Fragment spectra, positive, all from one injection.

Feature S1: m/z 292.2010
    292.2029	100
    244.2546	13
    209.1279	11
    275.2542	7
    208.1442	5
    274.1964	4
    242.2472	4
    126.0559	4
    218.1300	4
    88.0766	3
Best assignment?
By mass alone: 126.0559 C6H8NO2+, 88.0766 C4H10NO+. No confident formula. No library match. Retention time: 49 s.

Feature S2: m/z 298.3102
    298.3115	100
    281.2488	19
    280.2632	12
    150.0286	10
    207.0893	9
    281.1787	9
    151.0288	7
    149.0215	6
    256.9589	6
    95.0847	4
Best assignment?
Tentative composition C19H40NO+. Retention time: 95 s.

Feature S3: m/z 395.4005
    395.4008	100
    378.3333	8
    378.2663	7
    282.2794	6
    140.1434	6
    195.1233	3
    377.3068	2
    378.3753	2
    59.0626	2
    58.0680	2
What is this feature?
Losses from the precursor: NH3 to 378.3753. By mass alone: 140.1434 C9H18N+. No confident formula. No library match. Retention time: 126 s.

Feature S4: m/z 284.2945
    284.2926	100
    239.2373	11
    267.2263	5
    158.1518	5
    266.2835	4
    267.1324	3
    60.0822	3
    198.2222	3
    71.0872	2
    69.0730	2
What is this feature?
C18H38NO+; most likely C18H37NO as [M+H]+. No structure assigned. Retention time: 133 s.

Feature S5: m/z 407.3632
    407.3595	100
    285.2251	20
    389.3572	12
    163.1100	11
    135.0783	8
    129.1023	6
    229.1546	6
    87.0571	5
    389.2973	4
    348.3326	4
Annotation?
No confident formula. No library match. Retention time: 197 s.

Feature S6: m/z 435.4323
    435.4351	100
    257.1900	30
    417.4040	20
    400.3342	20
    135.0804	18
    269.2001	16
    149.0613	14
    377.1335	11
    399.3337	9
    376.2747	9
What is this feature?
No confident formula. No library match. Retention time: 198 s.

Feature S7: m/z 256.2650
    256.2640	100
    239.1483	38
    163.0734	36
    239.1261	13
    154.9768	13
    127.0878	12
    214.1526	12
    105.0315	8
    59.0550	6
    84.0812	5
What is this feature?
Tentative composition C16H34NO+. May be an in-source fragment. Retention time: 228 s.

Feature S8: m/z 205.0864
    149.0233	100 (C8H5O3+ (C4H8 lost))
    121.0271	11
    205.0868	10 (precursor)
What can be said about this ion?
[M+H-H2O]+ of C12H14O4; probably Monobutyl phthalate, CCCCOC(=O)c1ccccc1C(=O)O or a near isomer. Likely class: Benzene and substituted derivatives. Retention time: 266 s.
Chance of each structure for C12H14O4 [M+H-H2O]+: Monobutyl phthalate, CCCCOC(=O)c1ccccc1C(=O)O 0.39; other 0.61

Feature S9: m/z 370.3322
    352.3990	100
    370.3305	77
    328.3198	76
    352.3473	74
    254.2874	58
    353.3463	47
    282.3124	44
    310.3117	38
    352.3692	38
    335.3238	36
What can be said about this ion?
The ion is C22H44NO3+. Retention time: 269 s.

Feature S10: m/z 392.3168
    149.0230	100 (C8H5O3+)
    150.0265	51
    167.0326	14
    280.1633	8
    168.0366	7
    279.1594	6
What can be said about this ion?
Tentative composition C24H42NO3+. This spectrum alone may not be enough to confirm it. Retention time: 269 s.

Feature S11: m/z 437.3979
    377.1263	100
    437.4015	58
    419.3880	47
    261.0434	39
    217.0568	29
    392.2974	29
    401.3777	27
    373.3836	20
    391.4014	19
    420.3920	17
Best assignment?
Losses from the precursor: H2O to 419.3880, 2 H2O to 401.3777, CH2O2 + H2O to 373.3836. No confident formula. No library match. Retention time: 331 s.

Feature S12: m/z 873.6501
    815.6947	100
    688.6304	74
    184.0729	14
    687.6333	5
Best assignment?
Tentative composition C50H92NNaO7P+. What was isolated is the M+1 isotope of that ion. Retention time: 472 s.

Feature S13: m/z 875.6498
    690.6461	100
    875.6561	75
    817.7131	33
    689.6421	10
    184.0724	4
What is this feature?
Tentative composition C48H93NO10P+. What was isolated is the M+1 isotope of that ion. Retention time: 505 s.

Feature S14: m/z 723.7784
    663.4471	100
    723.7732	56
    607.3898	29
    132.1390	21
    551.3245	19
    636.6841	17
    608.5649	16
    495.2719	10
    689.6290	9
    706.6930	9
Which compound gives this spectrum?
By mass alone: 132.1390 C7H18NO+. No confident formula. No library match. Retention time: 581 s.

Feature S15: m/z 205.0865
    149.0228	100 (C8H5O3+ (C4H8 lost))
    205.0899	11
    163.9634	7
    169.9659	5
    121.0264	4
What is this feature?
[M+H-H2O]+ of C12H14O4; probably Monobutyl phthalate, CCCCOC(=O)c1ccccc1C(=O)O or a near isomer. Retention time: 585 s.
Chance of each structure for C12H14O4 [M+H-H2O]+: Monobutyl phthalate, CCCCOC(=O)c1ccccc1C(=O)O 0.40; other 0.60

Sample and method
Organism: Mus musculus
Treatment: high-fat diet plus streptozotocin, diet reversed to control
Strain: C57BL/6
Material: dorsal root ganglia
Time: 24 weeks of age
Title: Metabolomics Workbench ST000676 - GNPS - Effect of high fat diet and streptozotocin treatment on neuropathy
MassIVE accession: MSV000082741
